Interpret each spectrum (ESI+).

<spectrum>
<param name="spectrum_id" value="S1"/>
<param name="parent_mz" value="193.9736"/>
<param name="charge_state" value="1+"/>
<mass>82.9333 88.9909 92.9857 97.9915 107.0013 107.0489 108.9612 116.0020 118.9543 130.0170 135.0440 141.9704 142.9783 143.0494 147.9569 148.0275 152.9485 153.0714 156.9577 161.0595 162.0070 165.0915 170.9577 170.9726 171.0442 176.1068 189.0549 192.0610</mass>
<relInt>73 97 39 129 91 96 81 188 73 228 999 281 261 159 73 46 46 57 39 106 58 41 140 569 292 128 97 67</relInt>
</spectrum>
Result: Reads as inorganic or metal-containing ion. This scan alone may not settle the call. Elutes at 44 s.

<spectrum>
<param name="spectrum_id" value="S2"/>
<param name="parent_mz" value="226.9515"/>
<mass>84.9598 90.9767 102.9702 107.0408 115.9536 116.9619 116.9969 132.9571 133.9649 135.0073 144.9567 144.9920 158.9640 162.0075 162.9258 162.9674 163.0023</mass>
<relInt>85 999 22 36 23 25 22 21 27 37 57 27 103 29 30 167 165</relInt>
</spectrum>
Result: Reads as inorganic or metal-containing ion. Elutes at 45 s.

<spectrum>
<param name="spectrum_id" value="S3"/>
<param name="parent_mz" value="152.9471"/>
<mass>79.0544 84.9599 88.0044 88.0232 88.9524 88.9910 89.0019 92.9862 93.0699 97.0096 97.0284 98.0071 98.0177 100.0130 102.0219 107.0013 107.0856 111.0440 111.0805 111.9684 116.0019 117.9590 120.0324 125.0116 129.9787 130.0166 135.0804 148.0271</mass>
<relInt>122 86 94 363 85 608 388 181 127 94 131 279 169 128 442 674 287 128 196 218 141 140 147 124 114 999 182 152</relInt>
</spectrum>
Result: No confident match or formula. Elutes at 44 s.

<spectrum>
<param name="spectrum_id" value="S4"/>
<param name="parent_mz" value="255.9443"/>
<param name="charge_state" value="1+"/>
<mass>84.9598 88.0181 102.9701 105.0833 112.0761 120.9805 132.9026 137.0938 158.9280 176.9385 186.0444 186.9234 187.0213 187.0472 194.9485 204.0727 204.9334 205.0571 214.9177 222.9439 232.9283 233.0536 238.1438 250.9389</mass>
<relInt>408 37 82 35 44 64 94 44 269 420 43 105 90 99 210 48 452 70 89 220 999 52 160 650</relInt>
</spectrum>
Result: Reads as inorganic or metal-containing ion. Elutes at 43 s.

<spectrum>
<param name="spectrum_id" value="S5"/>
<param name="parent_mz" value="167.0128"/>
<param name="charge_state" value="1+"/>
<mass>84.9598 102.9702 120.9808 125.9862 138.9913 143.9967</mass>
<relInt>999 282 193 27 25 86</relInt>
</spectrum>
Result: Reads as inorganic or metal-containing ion. Elutes at 56 s.

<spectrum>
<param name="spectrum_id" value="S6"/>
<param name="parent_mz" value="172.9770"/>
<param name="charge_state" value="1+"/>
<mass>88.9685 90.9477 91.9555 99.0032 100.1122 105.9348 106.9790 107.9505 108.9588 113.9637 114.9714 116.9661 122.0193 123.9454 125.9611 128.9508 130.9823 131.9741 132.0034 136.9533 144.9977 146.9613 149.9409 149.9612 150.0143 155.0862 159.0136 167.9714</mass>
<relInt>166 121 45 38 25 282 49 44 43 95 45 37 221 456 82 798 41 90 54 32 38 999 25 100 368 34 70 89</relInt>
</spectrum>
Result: Reads as inorganic or metal-containing ion. Elutes at 51 s.

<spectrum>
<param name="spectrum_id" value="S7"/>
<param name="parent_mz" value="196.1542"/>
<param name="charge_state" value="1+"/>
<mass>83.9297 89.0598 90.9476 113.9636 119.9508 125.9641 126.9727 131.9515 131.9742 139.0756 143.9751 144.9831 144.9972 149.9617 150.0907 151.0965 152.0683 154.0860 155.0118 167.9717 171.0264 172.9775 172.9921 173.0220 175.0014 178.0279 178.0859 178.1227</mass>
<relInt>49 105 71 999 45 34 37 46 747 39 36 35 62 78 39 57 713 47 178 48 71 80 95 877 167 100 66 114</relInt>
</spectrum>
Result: Reads as inorganic or metal-containing ion. This scan alone may not settle the call. Elutes at 62 s.

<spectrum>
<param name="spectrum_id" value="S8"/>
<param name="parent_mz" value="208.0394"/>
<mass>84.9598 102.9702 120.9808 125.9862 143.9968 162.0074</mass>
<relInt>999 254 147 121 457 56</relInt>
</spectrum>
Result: Probably not a sample metabolite as such: calcium adduct ion, CaC7H10N3O2+. Elutes at 43 s.

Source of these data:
Source given for the study: environmental samples
MS platform: Q Exactive
Study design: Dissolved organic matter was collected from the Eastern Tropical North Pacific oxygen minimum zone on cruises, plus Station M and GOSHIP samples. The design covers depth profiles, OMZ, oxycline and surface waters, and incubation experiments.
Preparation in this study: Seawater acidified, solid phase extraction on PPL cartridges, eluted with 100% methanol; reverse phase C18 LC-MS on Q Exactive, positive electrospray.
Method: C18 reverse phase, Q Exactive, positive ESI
Extract: solid phase extraction (PPL), methanol
Setting: oxycline
Material: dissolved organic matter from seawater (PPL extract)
Study: Lab ETNP 2017 and 2018
Keywords: DOM, marine metabolomes
MassIVE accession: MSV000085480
